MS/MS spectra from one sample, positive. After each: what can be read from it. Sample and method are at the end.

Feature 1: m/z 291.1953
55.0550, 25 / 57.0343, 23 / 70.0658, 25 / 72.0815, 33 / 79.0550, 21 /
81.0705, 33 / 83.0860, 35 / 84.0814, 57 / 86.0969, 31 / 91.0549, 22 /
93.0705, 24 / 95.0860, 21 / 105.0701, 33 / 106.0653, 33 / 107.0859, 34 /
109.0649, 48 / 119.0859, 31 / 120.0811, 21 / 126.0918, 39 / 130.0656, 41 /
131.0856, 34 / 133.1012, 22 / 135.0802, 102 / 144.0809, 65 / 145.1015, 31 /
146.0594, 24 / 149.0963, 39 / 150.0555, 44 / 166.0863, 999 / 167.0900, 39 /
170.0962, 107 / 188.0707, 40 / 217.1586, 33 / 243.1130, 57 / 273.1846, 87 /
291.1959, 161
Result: The ion is C18H27O3+. A better scan would help confirm this. Much of the strong signal is not assigned to this ion. RT = 186 s

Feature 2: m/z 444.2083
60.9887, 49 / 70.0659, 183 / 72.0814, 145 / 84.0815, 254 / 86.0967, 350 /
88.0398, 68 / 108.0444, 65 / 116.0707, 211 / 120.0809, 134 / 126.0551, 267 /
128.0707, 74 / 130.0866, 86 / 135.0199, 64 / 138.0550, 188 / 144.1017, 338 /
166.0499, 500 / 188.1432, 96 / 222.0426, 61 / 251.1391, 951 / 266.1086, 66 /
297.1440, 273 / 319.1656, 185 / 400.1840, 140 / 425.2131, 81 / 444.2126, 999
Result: By mass alone: 144.1017 C7H14NO2+, 138.0550 C7H8NO2+, 130.0866 C6H12NO2+, 128.0707 C6H10NO2+, 126.0551 C6H8NO2+, 120.0809 C8H10N+, 116.0707 C5H10NO2+, 108.0444 C6H6NO+, 88.0398 C3H6NO2+, 86.0967 C5H12N+, 72.0814 C4H10N+. Commonly read as 86.0967 (leucine or isoleucine immonium), though other structures fit. No confident formula. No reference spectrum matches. RT = 186 s

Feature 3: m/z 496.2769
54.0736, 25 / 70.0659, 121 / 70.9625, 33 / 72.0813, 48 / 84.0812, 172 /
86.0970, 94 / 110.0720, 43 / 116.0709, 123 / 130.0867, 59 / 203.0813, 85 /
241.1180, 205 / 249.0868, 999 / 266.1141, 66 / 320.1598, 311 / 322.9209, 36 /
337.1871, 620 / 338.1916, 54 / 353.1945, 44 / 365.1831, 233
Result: By mass alone: 130.0867 C6H12NO2+, 116.0709 C5H10NO2+, 86.0970 C5H12N+, 84.0812 C5H10N+. Commonly read as 84.0812 (lysine or pipecolate immonium), though other structures fit. Formula candidates: C26H39N3NaO5+ (score 0.09, explains 84%). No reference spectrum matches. RT = 187 s

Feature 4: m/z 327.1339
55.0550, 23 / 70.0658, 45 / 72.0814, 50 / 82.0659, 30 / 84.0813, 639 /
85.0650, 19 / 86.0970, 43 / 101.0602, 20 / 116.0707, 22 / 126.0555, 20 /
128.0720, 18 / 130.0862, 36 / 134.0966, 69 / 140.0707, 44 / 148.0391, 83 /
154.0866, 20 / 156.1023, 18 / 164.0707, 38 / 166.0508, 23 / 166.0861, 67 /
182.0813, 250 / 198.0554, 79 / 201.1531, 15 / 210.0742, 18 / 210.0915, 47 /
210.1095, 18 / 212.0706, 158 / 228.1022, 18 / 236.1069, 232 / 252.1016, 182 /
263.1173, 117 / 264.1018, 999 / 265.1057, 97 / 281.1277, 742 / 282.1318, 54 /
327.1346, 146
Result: Ion C18H19N2O4+, likely [M+H]+ of C18H18N2O4; structure open. RT = 188 s.
Structure candidates for C18H18N2O4 [M+H]+, most likely first: 0.18 NC(CCCCN1C(=O)c2cccc3cccc(c23)C1=O)C(=O)O (in silico); 0.82 something else
Peak formulas, by exact mass: 70.0658: C4H8N+; 72.0814: C4H10N+; 84.0813: C5H10N+; 86.0970: C5H12N+; 134.0966: C9H12N+; 140.0707: C7H10NO2+; 148.0391: C8H6NO2+; 166.0861: C9H12NO2+; 182.0813: C9H12NO3+; 198.0554: C12H8NO2+; 210.0915: C14H12NO+; 212.0706: C13H10NO2+; 236.1069: C16H14NO+ (C2H5NO3 lost); 252.1016: C16H14NO2+ (C2H5NO2 lost); 263.1173: C17H15N2O+ (CH2O2 + H2O lost); 264.1018: C17H14NO2+ (CH5NO2 lost); 327.1346: C18H19N2O4+ precursor

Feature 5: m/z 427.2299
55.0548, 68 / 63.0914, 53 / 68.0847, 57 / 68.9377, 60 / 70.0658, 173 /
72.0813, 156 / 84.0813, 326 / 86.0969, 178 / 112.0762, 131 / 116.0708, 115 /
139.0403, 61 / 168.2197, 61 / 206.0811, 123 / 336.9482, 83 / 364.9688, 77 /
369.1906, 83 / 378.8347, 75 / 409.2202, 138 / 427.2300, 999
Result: Precursor loses H2O to 409.2202. By mass alone: 116.0708 C5H10NO2+, 112.0762 C6H10NO+, 86.0969 C5H12N+, 84.0813 C5H10N+, 72.0813 C4H10N+, 55.0548 C4H7+. Commonly read as 86.0969 (leucine or isoleucine immonium), 84.0813 (lysine or pipecolate immonium), though other structures fit. No confident formula. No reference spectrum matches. RT = 193 s

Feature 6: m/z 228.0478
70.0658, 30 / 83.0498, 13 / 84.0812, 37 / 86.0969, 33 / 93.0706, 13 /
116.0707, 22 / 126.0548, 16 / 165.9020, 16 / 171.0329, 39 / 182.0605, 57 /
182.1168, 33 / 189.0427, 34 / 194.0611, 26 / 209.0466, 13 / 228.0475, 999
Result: Precursor loses H2S to 194.0611. By mass alone: 126.0548 C6H8NO2+, 116.0707 C5H10NO2+. No confident formula. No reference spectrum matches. RT = 194 s

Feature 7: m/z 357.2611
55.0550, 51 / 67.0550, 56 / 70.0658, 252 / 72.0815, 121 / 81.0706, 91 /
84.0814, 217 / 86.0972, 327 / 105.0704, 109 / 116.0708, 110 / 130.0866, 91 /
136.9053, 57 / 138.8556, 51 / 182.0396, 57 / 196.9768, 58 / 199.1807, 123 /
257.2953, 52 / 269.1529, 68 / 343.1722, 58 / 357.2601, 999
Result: By mass alone: 130.0866 C6H12NO2+, 116.0708 C5H10NO2+, 105.0704 C8H9+, 84.0814 C5H10N+. Commonly read as 84.0814 (lysine or pipecolate immonium), though other structures fit. No confident formula. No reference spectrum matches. RT = 196 s

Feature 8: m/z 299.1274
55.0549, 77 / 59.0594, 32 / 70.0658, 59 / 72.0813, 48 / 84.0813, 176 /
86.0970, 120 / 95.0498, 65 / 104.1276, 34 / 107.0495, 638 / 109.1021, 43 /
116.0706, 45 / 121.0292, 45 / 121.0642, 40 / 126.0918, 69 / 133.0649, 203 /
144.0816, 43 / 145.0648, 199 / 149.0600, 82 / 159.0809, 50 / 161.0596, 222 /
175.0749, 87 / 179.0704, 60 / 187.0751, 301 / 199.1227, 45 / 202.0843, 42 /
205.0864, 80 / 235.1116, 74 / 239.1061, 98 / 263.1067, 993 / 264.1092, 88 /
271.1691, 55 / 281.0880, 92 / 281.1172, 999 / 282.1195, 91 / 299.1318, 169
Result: Precursor loses H2O to 281.1172, 2 H2O to 263.1067. By mass alone: 126.0918 C7H12NO+, 107.0495 C7H7O+, 95.0498 C6H7O+, 86.0970 C5H12N+, 84.0813 C5H10N+. Commonly read as 84.0813 (lysine or pipecolate immonium), though other structures fit. No confident formula. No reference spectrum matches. RT = 196 s

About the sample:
Species: Rattus norvegicus
Mass spectrometer: Q Exactive
Preparation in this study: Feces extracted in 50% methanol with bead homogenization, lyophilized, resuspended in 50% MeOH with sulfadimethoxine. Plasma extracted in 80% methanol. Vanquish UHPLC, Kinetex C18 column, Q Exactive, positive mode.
Latitude and longitude as deposited: 42.06 N, 87.67 W
Time: time point 1
Strain: Sprague Dawley
Extract: methanol-water methanol-water (1:1)
Material: feces
Method: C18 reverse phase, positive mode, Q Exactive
Treatment: control diet
Data set: ONR Primary - Stool and Plasma
MassIVE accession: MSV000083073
